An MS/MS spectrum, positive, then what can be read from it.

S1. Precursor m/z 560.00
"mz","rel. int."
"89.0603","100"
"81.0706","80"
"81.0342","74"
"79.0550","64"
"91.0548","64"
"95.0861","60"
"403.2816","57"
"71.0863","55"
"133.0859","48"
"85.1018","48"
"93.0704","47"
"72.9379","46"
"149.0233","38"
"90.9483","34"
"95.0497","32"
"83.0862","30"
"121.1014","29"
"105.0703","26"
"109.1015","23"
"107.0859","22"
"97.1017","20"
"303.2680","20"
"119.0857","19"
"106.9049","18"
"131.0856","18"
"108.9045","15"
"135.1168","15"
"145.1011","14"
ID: Small ions: 145.1011 C11H13+, 135.1168 C10H15+, 131.0856 C10H11+, 121.1014 C9H13+, 119.0857 C9H11+, 109.1015 C8H13+, 107.0859 C8H11+, 105.0703 C8H9+, 97.1017 C7H13+, 95.0861 C7H11+, 95.0497 C6H7O+, 93.0704 C7H9+, 91.0548 C7H7+, 89.0603 C4H9O2+, 85.1018 C6H13+, 83.0862 C6H11+, 81.0706 C6H9+, 81.0342 C5H5O+, 79.0550 C6H7+, 71.0863 C5H11+. Commonly read as 91.0548 (benzyl or tropylium), 89.0603 (polyethylene glycol unit), though other structures fit. Formula: undetermined. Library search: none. RT 2547 s.

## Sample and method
Mass spectrometer: Q Exactive
Material: sewage sludge
Dataset: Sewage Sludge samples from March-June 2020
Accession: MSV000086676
